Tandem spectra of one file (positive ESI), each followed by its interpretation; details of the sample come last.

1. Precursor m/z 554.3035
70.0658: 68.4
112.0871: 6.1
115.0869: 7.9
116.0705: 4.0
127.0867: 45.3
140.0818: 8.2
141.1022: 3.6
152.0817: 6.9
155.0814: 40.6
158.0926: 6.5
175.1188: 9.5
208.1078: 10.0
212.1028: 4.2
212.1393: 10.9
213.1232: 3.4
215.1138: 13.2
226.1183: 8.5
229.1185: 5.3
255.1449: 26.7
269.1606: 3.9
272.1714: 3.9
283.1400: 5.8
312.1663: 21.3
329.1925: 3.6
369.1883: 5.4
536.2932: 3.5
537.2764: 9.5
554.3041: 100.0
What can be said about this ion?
Tentatively CC(NC(=O)C1CCCN1C(=O)CN)C(=O)NCC(=O)N1CCCC1C(=O)NC(CCCN=C(N)N)C(=O)O or a related isomer (C23H39N9O7, [M+H]+). Likely class: Polypeptides. Elutes at 8.9 min. Energy setting: 35.
Possible structures for C23H39N9O7 [M+H]+ (probability): CC(NC(=O)C1CCCN1C(=O)CN)C(=O)NCC(=O)N1CCCC1C(=O)NC(CCCN=C(N)N)C(=O)O (0.15) | none of these (0.85)
Annotated peaks: 554.3041 C23H40N9O7+ precursor | 536.2932 C23H38N9O6+ | 369.1883 C15H25N6O5+ | 283.1400 C12H19N4O4+ | 229.1185 C10H17N2O4+ | 226.1183 C10H16N3O3+ | 215.1138 C8H15N4O3+ | 213.1232 C10H17N2O3+ | 212.1393 C10H18N3O2+ | 212.1028 C9H14N3O3+ | 208.1078 C10H14N3O2+ | 175.1188 C6H15N4O2+ | 158.0926 C6H12N3O2+ | 155.0814 C7H11N2O2+ | 152.0817 C7H10N3O+ | 141.1022 C7H13N2O+ | 140.0818 C6H10N3O+ | 127.0867 C6H11N2O+ | 116.0705 C5H10NO2+ | 115.0869 C5H11N2O+ | 112.0871 C5H10N3+ | 70.0658 C4H8N+

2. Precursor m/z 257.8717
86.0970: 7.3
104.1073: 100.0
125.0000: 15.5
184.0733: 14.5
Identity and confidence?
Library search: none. No formula scored well. The spectrum may be mixed. Elutes at 8.9 min. Energy setting: 35.

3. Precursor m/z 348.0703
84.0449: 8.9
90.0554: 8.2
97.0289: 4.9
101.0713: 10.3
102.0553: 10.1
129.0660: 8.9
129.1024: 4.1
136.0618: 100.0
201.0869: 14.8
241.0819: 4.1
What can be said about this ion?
[M+H]+ of C10H14N5O7P, probably adenosine 5'-monophosphate, Nc1ncnc2c1ncn2C1OC(COP(=O)(O)O)C(O)C1O. Elutes at 9.1 min. Energy setting: 35.
Possible structures for C10H14N5O7P [M+H]+ (probability): adenosine 5'-monophosphate, Nc1ncnc2c1ncn2C1OC(COP(=O)(O)O)C(O)C1O (0.87) | none of these (0.13)
Annotated peaks: 201.0869 C8H13N2O4+ | 136.0618 C5H6N5+ protonated adenine | 129.1024 C6H13N2O+ | 129.0660 C5H9N2O2+ | 102.0553 C4H8NO2+ | 101.0713 C4H9N2O+ | 97.0289 C5H5O2+ | 90.0554 C3H8NO2+ | 84.0449 C4H6NO+

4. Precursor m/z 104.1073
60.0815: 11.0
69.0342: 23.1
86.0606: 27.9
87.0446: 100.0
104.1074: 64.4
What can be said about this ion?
Composition C5H14NO+; not identified further. Much of the strong signal is not assigned to this ion. The spectrum may be mixed. Elutes at 8.9 min. Energy setting: 35.

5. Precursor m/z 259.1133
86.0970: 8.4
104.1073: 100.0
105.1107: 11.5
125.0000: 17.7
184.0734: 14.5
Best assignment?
Composition C8H21NO6P+; not identified further. What was isolated is the M+1 isotope of that ion. Elutes at 8.9 min. Energy setting: 35.

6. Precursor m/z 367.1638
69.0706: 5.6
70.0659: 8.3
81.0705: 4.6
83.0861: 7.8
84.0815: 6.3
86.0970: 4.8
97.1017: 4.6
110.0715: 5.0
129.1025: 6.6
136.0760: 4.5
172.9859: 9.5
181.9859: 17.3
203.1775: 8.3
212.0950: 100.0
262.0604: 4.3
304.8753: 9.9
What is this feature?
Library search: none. No formula scored well. Fragments with one fitting formula: 129.1025 C6H13N2O+, 84.0815 C5H10N+, 83.0861 C6H11+, 70.0659 C4H8N+, 69.0706 C5H9+. Elutes at 8.9 min. Energy setting: 35.

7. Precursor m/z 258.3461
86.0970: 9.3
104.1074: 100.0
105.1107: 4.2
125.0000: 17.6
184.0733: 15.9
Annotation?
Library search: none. No formula scored well. The spectrum may be mixed. Elutes at 8.9 min. Energy setting: 35.

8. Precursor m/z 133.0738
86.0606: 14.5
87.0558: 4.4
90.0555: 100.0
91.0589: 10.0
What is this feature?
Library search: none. No formula scored well. Fragments with one fitting formula: 90.0555 C3H8NO2+, 86.0606 C4H8NO+. The spectrum may be mixed. Elutes at 9.1 min. Energy setting: 35.

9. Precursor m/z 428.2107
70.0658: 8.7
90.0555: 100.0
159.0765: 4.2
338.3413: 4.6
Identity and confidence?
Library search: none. No formula scored well. Fragments with one fitting formula: 90.0555 C3H8NO2+, 70.0658 C4H8N+. The spectrum may be mixed. Elutes at 9.1 min. Energy setting: 35.

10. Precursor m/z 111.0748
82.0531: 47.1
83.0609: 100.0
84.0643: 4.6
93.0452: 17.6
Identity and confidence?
Ion formula probably C5H8N3+. What was isolated is the M+1 isotope of that ion. The spectrum may be mixed. Elutes at 8.9 min. Energy setting: 35.

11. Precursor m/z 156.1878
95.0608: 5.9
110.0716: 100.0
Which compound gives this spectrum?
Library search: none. No formula scored well. The spectrum may be mixed. Elutes at 8.9 min. Energy setting: 35.

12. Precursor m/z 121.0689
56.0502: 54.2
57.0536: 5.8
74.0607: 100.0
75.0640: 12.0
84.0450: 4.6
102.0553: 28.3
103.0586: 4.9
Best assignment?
Ion C4H10NO3+, likely [M+H]+ of C4H9NO3; structure open. Likely class: Carboxylic acids and derivatives. What was isolated is the M+1 isotope of that ion. Elutes at 8.9 min. Energy setting: 35.

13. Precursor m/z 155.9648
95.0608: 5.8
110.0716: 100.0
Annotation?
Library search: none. No formula scored well. The spectrum may be mixed. Elutes at 8.9 min. Energy setting: 35.

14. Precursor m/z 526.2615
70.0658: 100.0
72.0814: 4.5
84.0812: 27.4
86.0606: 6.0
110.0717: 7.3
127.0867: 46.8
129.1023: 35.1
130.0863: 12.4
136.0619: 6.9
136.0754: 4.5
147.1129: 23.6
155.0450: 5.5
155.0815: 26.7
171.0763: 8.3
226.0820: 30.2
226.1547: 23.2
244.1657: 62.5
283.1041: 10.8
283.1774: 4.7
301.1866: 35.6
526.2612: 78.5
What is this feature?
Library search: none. No formula scored well. Fragments with one fitting formula: 171.0763 C7H11N2O3+, 155.0815 C7H11N2O2+, 155.0450 C6H7N2O3+, 147.1129 C6H15N2O2+, 136.0619 C5H6N5+, 130.0863 C6H12NO2+, 129.1023 C6H13N2O+, 127.0867 C6H11N2O+, 110.0717 C5H8N3+, 86.0606 C4H8NO+, 84.0812 C5H10N+, 70.0658 C4H8N+. Commonly read as 84.0812 (lysine or pipecolate immonium), 70.0658 (proline immonium), though other structures fit. Elutes at 9.1 min. Energy setting: 35.

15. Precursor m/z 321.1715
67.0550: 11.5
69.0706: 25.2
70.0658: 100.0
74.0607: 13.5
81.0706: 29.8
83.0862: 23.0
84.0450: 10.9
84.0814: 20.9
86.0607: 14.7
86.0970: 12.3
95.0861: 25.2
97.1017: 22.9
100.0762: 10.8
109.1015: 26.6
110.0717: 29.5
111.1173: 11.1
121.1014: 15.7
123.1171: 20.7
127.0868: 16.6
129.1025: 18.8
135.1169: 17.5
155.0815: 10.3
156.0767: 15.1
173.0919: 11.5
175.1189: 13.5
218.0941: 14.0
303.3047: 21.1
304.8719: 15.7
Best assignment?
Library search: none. No formula scored well. Fragments with one fitting formula: 156.0767 C6H10N3O2+, 135.1169 C10H15+, 129.1025 C6H13N2O+, 127.0868 C6H11N2O+, 123.1171 C9H15+, 121.1014 C9H13+, 111.1173 C8H15+, 110.0717 C5H8N3+, 109.1015 C8H13+, 100.0762 C5H10NO+, 97.1017 C7H13+, 95.0861 C7H11+, 86.0970 C5H12N+, 86.0607 C4H8NO+, 84.0814 C5H10N+, 84.0450 C4H6NO+, 83.0862 C6H11+, 81.0706 C6H9+, 74.0607 C3H8NO+, 70.0658 C4H8N+, 69.0706 C5H9+, 67.0550 C5H7+. Commonly read as 110.0717 (histidine immonium), 84.0814 (lysine or pipecolate immonium), 70.0658 (proline immonium), though other structures fit. Elutes at 8.9 min. Energy setting: 35.

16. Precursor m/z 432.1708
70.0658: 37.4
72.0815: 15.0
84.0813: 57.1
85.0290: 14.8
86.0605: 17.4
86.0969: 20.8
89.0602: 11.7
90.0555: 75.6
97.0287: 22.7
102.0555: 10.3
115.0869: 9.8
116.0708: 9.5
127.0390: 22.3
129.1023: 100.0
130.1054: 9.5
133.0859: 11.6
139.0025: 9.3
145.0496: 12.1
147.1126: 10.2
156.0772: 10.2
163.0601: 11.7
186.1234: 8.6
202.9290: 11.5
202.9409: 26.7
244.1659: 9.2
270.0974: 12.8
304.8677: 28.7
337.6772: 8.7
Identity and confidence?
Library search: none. No formula scored well. Fragments with one fitting formula: 156.0772 C6H10N3O2+, 147.1126 C6H15N2O2+, 133.0859 C6H13O3+, 129.1023 C6H13N2O+, 127.0390 C6H7O3+, 116.0708 C5H10NO2+, 115.0869 C5H11N2O+, 102.0555 C4H8NO2+, 97.0287 C5H5O2+, 90.0555 C3H8NO2+, 89.0602 C4H9O2+, 86.0969 C5H12N+, 86.0605 C4H8NO+, 85.0290 C4H5O2+, 84.0813 C5H10N+, 72.0815 C4H10N+, 70.0658 C4H8N+. Commonly read as 86.0969 (leucine or isoleucine immonium), 84.0813 (lysine or pipecolate immonium), 70.0658 (proline immonium), though other structures fit. Elutes at 9.1 min. Energy setting: 35.

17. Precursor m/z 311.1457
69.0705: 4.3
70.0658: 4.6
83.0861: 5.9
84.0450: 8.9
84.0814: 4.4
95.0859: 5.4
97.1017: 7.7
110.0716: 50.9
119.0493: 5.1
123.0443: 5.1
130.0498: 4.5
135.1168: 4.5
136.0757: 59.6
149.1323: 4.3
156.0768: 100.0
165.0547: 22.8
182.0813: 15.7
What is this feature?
[2M+H]+ of C6H9N3O2, probably histidine, NC(Cc1c[nH]cn1)C(=O)O. Likely class: Carboxylic acids and derivatives. Another ion of the same compound would help confirm this. Elutes at 9.0 min. Energy setting: 35.
Annotated peaks: 182.0813 C9H12NO3+ | 156.0768 C6H10N3O2+ | 136.0757 C8H10NO+ | 130.0498 C5H8NO3+ | 123.0443 C7H7O2+ | 119.0493 C8H7O+ | 110.0716 C5H8N3+ histidine immonium | 97.1017 C7H13+ | 95.0859 C7H11+ | 84.0814 C5H10N+ | 84.0450 C4H6NO+ | 83.0861 C6H11+ | 70.0658 C4H8N+ | 69.0705 C5H9+

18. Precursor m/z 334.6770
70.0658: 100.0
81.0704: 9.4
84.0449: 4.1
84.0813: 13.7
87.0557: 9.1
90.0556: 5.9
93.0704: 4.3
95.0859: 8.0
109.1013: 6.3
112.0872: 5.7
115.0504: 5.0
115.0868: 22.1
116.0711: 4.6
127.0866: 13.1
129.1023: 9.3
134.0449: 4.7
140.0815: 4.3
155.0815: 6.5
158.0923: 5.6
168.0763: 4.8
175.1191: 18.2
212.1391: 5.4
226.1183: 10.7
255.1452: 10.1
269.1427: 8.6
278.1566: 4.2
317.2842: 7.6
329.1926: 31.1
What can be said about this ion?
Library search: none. No formula scored well. Fragments with one fitting formula: 129.1023 C6H13N2O+, 127.0866 C6H11N2O+, 115.0868 C5H11N2O+, 115.0504 C4H7N2O2+, 112.0872 C5H10N3+, 109.1013 C8H13+, 95.0859 C7H11+, 90.0556 C3H8NO2+, 87.0557 C3H7N2O+, 84.0813 C5H10N+, 81.0704 C6H9+, 70.0658 C4H8N+. Commonly read as 70.0658 (proline immonium), though other structures fit. Elutes at 9.0 min. Energy setting: 35.

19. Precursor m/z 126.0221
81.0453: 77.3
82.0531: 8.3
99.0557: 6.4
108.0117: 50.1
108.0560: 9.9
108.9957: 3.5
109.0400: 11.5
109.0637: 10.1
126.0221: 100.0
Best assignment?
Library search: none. No formula scored well. Neutral losses: H2O to 108.0117. Elutes at 8.9 min. Energy setting: 35.

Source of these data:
Species: Bacteroides fragilis
Acquired on: Thermo Q-Exactive HF
Preparation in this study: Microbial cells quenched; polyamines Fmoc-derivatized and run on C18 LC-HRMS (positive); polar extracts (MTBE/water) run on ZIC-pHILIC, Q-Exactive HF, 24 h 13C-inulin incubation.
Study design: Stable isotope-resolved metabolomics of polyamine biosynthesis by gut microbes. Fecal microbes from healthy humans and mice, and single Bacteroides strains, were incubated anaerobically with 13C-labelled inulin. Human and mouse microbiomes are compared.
Sample metadata: strain: ATCC 25285; method: HILIC-HRMS; treatment: 13C-labelled inulin tracer; time: 24 h; material: microbial cells
Title: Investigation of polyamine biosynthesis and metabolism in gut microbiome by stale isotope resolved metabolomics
